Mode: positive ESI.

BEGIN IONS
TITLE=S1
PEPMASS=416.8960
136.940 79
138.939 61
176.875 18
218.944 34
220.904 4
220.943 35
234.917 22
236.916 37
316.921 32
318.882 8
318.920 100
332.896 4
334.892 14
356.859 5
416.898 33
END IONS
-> Reads as inorganic or metal-containing ion. RT = 0.5 min

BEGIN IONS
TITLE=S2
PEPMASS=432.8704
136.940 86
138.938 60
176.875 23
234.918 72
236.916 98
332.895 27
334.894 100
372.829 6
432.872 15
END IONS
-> Reads as inorganic or metal-containing ion. RT = 0.5 min

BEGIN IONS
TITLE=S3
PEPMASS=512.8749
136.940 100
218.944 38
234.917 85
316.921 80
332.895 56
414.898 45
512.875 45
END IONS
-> Reads as inorganic or metal-containing ion. RT = 0.5 min

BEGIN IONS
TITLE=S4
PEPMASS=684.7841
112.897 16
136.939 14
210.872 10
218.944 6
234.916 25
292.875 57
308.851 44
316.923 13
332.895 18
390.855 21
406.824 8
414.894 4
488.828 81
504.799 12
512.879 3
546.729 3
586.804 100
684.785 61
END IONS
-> Reads as inorganic or metal-containing ion. RT = 0.5 min

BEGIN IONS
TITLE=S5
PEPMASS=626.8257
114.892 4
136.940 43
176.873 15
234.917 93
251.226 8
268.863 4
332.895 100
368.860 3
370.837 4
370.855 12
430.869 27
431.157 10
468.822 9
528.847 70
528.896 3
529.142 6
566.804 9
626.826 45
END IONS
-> Reads as inorganic or metal-containing ion. RT = 0.5 min

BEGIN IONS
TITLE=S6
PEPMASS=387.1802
69.035 2
103.052 5
105.070 75 C8H9+
119.050 4 C8H7O+
121.066 8 C8H9O+
121.081 3
147.066 4 C6H11O4+
176.881 2
206.982 3
267.130 4
292.205 2
305.134 2
305.154 4 C21H21O2+ (loss of CH6O4)
327.087 3
327.125 3
345.086 3
370.165 8
387.182 100 precursor
END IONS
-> Tentatively Cc1ccc(C2OC3COC(c4ccc(C)cc4)OC3C(C(O)CO)O2)cc1 (C22H26O6, [M+H]+). This scan alone may not settle the call. RT = 0.5 min.
Structure candidates for C22H26O6 [M+H]+, most likely first: Cc1ccc(C2OC3COC(c4ccc(C)cc4)OC3C(C(O)CO)O2)cc1, p=56%; Cc1ccc(COC2OC3COC(c4ccc(C)cc4)OC3C(O)C2O)cc1, p=4%; none of these, p=40%

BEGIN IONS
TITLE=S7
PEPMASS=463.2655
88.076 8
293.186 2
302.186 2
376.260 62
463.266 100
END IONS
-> Ion formula probably C21H44KO8+. Another ion of the same compound would help confirm this. RT = 0.6 min

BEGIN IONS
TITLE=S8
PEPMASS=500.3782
59.051 10
117.091 11 C6H13O2+
175.133 13 C9H19O3+
233.175 8 C12H25O4+
291.217 5
349.261 3
416.224 2
483.352 67 C24H51O9+ (loss of NH3)
500.379 100 precursor
END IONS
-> Tentatively PPG (8), CC(O)COC(C)COC(C)COC(C)COC(C)COC(C)COC(C)COC(C)CO or a related isomer (C24H50O9, [M+NH4]+). Likely class: Organooxygen compounds. RT = 0.6 min.
Structure candidates for C24H50O9 [M+NH4]+, most likely first: PPG (8), CC(O)COC(C)COC(C)COC(C)COC(C)COC(C)COC(C)COC(C)CO, p=20%; CC(O)COC(C)COC(C)COC(C)COCC(C)OCC(C)OCC(C)OCC(C)O, p=7%; OCCCOCCCOCCCOCCCOCCCOCCCOCCCOCCCO, p=6%; none of these, p=67%

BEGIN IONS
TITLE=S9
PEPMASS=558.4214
59.051 7
115.075 1
117.091 9 C6H13O2+
175.133 13 C9H19O3+
233.175 7 C12H25O4+
291.217 6 C15H31O5+
349.258 3
407.300 1
483.354 1
541.394 49 C27H57O10+ (loss of NH3)
558.420 100 precursor
END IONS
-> Tentatively PPG (9), CC(O)COC(C)COC(C)COC(C)COC(C)COC(C)COC(C)COC(C)COC(C)CO (C27H56O10, [M+NH4]+). RT = 0.6 min.
Structure candidates for C27H56O10 [M+NH4]+, most likely first: PPG (9), CC(O)COC(C)COC(C)COC(C)COC(C)COC(C)COC(C)COC(C)COC(C)CO, p=67%; none of these, p=33%

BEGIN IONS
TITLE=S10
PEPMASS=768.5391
375.059 2
376.258 100
393.285 73
751.509 15 C42H67N6O6+ (loss of NH3)
768.536 17 precursor
END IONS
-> Ion formula probably C42H70N7O6+. Another ion of the same compound would help confirm this. RT = 0.6 min

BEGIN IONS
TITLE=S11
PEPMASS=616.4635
59.051 4
115.076 1
117.091 7 C6H13O2+
175.133 11 C9H19O3+
233.175 6 C12H25O4+
291.218 4 C15H31O5+
349.258 2
407.303 2
465.338 1
599.437 37 C30H63O11+ (loss of NH3)
614.493 1
616.464 100 precursor
END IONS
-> Tentatively PPG (10), CC(O)COC(C)COC(C)COC(C)COC(C)COC(C)COC(C)COC(C)COC(C)COC(C)CO (C30H62O11, [M+NH4]+). Likely class: Organooxygen compounds. RT = 0.6 min.
Structure candidates for C30H62O11 [M+NH4]+, most likely first: PPG (10), CC(O)COC(C)COC(C)COC(C)COC(C)COC(C)COC(C)COC(C)COC(C)COC(C)CO, p=67%; CC(O)COC(C)COC(C)COC(C)COC(C)COCC(C)OCC(C)OCC(C)OCC(C)OCC(C)O, p=11%; none of these, p=22%

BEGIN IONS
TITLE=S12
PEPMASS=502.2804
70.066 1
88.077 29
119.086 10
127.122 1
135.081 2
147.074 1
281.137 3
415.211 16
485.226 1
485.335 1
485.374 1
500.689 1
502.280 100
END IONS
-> By mass alone: 135.081 C9H11O+, 119.086 C9H11+, 88.077 C4H10NO+. Tentative formulas, best first: C28H40NO7+ (73% of fragment height). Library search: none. RT = 0.7 min

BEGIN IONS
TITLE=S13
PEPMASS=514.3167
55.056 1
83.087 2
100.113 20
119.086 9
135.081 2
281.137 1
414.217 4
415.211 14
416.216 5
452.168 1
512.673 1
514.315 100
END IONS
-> By mass alone: 119.086 C9H11+, 100.113 C6H14N+, 83.087 C6H11+. Formula: undetermined. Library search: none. RT = 0.7 min

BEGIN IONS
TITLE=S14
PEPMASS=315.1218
59.063 3
77.036 5
81.073 3
105.037 17
149.060 100 C9H9O2+
157.068 2
171.083 3
187.112 14 C13H15O+
194.966 3
232.993 17
242.192 4
254.975 9
256.970 4
262.217 2
262.229 2
280.230 11
280.239 19
298.251 3
END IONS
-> Tentatively Diethylene glycol dibenzoate, O=C(OCCOCCOC(=O)c1ccccc1)c1ccccc1 or a related isomer (C18H18O5, [M+H]+). This scan alone may not settle the call. RT = 0.7 min.
Structure candidates for C18H18O5 [M+H]+, most likely first: Diethylene glycol dibenzoate, O=C(OCCOCCOC(=O)c1ccccc1)c1ccccc1, p=36%; none of these, p=64%

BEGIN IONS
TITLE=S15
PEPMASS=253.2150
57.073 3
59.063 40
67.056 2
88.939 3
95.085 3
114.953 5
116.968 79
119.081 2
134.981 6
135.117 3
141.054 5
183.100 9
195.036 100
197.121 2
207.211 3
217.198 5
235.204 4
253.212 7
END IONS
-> Ion formula probably C16H29O2+. Another ion of the same compound would help confirm this. Much of the strong signal is not assigned to this ion. RT = 0.7 min

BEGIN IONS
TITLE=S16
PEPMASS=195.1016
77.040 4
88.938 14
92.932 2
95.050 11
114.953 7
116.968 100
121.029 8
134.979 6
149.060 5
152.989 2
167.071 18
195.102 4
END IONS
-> The ion is C11H15O3+. Much of the strong signal is not assigned to this ion. RT = 0.8 min

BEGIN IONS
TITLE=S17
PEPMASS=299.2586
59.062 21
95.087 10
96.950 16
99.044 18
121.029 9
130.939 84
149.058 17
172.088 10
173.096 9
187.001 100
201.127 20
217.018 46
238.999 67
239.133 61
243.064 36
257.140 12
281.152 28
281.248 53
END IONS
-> Ion formula probably C18H35O3+. Much of the strong signal is not assigned to this ion. RT = 0.9 min

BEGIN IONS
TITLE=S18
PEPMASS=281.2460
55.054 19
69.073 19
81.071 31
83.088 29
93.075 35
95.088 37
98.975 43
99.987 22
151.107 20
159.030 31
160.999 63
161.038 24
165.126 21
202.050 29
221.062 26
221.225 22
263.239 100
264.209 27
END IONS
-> Ion formula probably C18H33O2+. RT = 0.9 min

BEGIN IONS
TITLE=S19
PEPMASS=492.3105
86.097 2
100.111 4
184.073 74 C5H15NO4P+
195.041 8 C6H12O5P+
196.044 3
251.038 4
307.107 8
363.171 4
363.179 2
419.229 2
474.288 3
475.293 12
475.325 2
492.310 100 precursor
END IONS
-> A weak lead: LPC 16:2, C24H46NO7P, [M+H]+. RT = 0.9 min

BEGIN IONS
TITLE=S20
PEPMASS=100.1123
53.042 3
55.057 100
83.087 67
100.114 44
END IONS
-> The ion is C6H14N+. RT = 1.0 min

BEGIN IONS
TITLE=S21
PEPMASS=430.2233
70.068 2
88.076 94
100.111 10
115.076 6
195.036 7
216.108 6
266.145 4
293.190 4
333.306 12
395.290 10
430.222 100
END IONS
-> By mass alone: 115.076 C6H11O2+, 100.111 C6H14N+, 88.076 C4H10NO+. Formula: undetermined. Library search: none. RT = 1.0 min

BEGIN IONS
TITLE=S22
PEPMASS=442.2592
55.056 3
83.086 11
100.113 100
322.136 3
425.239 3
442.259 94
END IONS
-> By mass alone: 100.113 C6H14N+, 83.086 C6H11+. Tentative formulas, best first: C26H36NO5+ (73% of fragment height). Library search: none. RT = 1.0 min

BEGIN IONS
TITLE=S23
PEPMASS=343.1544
77.039 2
105.034 30 C7H5O+
163.075 100 C10H11O2+
201.127 3
240.232 4
265.146 3
308.261 4
343.150 6
END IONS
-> Tentatively Di(propylene glycol) dibenzoate, CC(COCC(C)OC(=O)c1ccccc1)OC(=O)c1ccccc1 (C20H22O5, [M+H]+). Likely class: Benzene and substituted derivatives. RT = 1.0 min.
Structure candidates for C20H22O5 [M+H]+, most likely first: Di(propylene glycol) dibenzoate, CC(COCC(C)OC(=O)c1ccccc1)OC(=O)c1ccccc1, p=68%; 2-(2-benzoyloxypropoxy)propyl benzoate, CC(COC(=O)c1ccccc1)OCC(C)OC(=O)c1ccccc1, p=9%; 3-(3-benzoyloxypropoxy)propyl benzoate, O=C(OCCCOCCCOC(=O)c1ccccc1)c1ccccc1, p=8%; 2-(1-benzoyloxypropan-2-yloxy)propyl benzoate, CC(COC(=O)c1ccccc1)OC(C)COC(=O)c1ccccc1, p=8%; none of these, p=7%

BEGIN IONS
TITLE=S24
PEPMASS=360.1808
105.034 23 C7H5O+
163.076 100 C10H11O2+
343.154 15 C20H23O5+ (loss of NH3)
360.181 3 precursor
END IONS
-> Tentatively Di(propylene glycol) dibenzoate, CC(COCC(C)OC(=O)c1ccccc1)OC(=O)c1ccccc1 or a related isomer (C20H22O5, [M+NH4]+). RT = 1.0 min.
Structure candidates for C20H22O5 [M+NH4]+, most likely first: Di(propylene glycol) dibenzoate, CC(COCC(C)OC(=O)c1ccccc1)OC(=O)c1ccccc1, p=40%; 3-(3-benzoyloxypropoxy)propyl benzoate, O=C(OCCCOCCCOC(=O)c1ccccc1)c1ccccc1, p=8%; 2-(2-benzoyloxypropoxy)propyl benzoate, CC(COC(=O)c1ccccc1)OCC(C)OC(=O)c1ccccc1, p=4%; 2-(1-benzoyloxypropan-2-yloxy)propyl benzoate, CC(COC(=O)c1ccccc1)OC(C)COC(=O)c1ccccc1, p=3%; none of these, p=45%

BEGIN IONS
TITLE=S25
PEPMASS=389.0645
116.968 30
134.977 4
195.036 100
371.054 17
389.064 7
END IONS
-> Possibly a dimer of the ion at 195.036. Precursor loses H2O to 371.054. Formula: undetermined. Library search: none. RT = 1.0 min

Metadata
Species: Homo sapiens
Material: cultured liver cells
Strain: Huh-7
Method: positive mode QTOF
Project: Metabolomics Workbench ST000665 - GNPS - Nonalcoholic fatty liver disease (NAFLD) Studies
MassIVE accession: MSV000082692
